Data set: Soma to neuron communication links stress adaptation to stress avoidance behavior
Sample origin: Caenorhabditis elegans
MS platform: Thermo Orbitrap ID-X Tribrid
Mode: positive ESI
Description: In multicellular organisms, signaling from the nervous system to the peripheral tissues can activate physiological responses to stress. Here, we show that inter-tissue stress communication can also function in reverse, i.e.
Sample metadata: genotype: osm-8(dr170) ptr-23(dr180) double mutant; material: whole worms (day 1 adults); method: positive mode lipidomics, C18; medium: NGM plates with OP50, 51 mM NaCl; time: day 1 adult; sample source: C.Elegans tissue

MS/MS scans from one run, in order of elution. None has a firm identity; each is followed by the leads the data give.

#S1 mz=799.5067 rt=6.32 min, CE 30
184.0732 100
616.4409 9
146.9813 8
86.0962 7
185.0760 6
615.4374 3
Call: Ion formula C44H74NNaO8P+; adduct and structure open. Class: Glycerophospholipids. What was isolated is the M+1 isotope of that ion. The spectrum may be mixed.

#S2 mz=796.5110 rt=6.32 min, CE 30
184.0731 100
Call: Likely the lipid PS 37:5 (C43H74NO10P, [M+H]+).

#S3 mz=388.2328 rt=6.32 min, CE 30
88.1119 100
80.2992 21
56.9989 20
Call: Ion formula probably C19H34NO7+. This ion alone may not settle the call. The spectrum may be mixed.

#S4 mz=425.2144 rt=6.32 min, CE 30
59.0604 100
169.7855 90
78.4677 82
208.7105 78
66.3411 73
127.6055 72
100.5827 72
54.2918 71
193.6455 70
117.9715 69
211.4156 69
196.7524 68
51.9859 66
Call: Ion formula probably C20H34NaO8+. This ion alone may not settle the call. Much of the strong signal is not assigned to this ion.

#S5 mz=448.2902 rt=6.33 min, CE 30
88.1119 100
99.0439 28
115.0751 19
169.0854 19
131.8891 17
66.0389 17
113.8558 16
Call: Candidate ion formulas, none certain: C22H42NO8+ (66% of fragment height). Under C22H42NO8+: fragment formulas: 169.0854 C9H13O3+, 115.0751 C6H11O2+, 99.0439 C5H7O2+.

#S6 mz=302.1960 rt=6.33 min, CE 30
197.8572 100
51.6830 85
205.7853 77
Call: Ion formula C15H28NO5+; adduct and structure open. A better scan would help confirm this. Much of the strong signal is not assigned to this ion.

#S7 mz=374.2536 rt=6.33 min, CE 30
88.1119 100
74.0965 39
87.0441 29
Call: Peaks explained: 88.1119 C5H14N+, 87.0441 C4H7O2+, 74.0965 C4H12N+. Ion formula probably C19H36NO6+. The spectrum may be mixed.

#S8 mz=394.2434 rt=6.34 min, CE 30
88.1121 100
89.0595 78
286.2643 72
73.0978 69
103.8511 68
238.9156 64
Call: Ion formula probably C18H36NO8+. This ion alone may not settle the call. Much of the strong signal is not assigned to this ion.

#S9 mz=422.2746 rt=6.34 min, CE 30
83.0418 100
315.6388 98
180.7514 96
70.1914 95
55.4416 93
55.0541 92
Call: Ion formula probably C20H40NO8+. This ion alone may not settle the call. Much of the strong signal is not assigned to this ion.

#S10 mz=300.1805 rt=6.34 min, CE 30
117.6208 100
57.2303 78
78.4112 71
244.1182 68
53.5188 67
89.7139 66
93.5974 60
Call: Neutral losses: C4H8 to 244.1182. Ion formula probably C15H26NO5+. A better scan would help confirm this. Much of the strong signal is not assigned to this ion.

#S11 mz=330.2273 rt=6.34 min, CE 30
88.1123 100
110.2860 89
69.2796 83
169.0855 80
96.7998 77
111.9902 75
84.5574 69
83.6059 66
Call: Ion formula probably C17H32NO5+. A better scan would help confirm this. Much of the strong signal is not assigned to this ion. The spectrum may be mixed.

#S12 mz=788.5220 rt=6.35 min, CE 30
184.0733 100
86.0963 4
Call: Ion formula probably C45H75NO8P+.

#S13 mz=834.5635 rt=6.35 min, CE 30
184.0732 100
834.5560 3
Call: Ion formula probably C47H81NO9P+.

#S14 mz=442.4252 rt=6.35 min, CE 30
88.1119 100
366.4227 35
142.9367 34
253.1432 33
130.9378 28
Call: Ion formula C27H56NO3+; adduct and structure open.

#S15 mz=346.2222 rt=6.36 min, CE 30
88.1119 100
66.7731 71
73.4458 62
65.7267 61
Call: Ion formula C17H32NO6+; adduct and structure open. A better scan would help confirm this. Much of the strong signal is not assigned to this ion.

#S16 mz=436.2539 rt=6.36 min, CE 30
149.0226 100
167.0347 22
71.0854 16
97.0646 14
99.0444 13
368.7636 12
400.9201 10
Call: Fragments with one fitting formula: 149.0226 C8H5O3+, 97.0646 C6H9O+, 71.0854 C5H11+. The spectrum may be mixed.

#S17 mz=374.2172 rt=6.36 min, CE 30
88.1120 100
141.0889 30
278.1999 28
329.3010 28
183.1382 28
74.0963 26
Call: Ion formula probably C18H32NO7+. A better scan would help confirm this. The spectrum may be mixed.

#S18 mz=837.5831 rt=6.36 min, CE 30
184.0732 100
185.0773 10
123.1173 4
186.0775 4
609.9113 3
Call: Ion formula probably C47H83NO9P+.

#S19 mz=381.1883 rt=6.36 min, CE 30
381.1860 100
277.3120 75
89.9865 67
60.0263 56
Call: Ion formula probably C18H30NaO7+. This ion alone may not settle the call. Much of the strong signal is not assigned to this ion.

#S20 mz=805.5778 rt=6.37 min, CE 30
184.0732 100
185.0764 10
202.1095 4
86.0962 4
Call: A weak lead: PS 37:1, C43H82NO10P, [M+H]+. What was isolated is the M+1 isotope of that ion.

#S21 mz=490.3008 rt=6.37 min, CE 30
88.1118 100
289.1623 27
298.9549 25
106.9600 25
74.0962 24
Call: Fragments with one fitting formula: 88.1118 C5H14N+, 74.0962 C4H12N+. The spectrum may be mixed.

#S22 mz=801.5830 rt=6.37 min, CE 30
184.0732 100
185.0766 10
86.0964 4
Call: Likely the lipid PC 36:3;O (C44H82NO9P, [M+H]+). What was isolated is the M+1 isotope of that ion. The spectrum may be mixed.

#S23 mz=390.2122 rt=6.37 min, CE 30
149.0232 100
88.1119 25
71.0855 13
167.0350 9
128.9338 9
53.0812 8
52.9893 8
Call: Fragments with one fitting formula: 88.1119 C5H14N+, 71.0855 C5H11+. The spectrum may be mixed.

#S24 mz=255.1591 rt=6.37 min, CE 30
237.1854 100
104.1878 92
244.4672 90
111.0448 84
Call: Ion formula C14H23O4+; adduct and structure open. A better scan would help confirm this. Much of the strong signal is not assigned to this ion. The spectrum may be mixed.

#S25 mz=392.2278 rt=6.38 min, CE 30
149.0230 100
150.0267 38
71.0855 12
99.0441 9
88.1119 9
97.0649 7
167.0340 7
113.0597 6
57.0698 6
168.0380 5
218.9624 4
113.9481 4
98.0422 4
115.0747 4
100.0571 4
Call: Ion formula probably C18H34NO8+. This ion alone may not settle the call. The spectrum may be mixed.
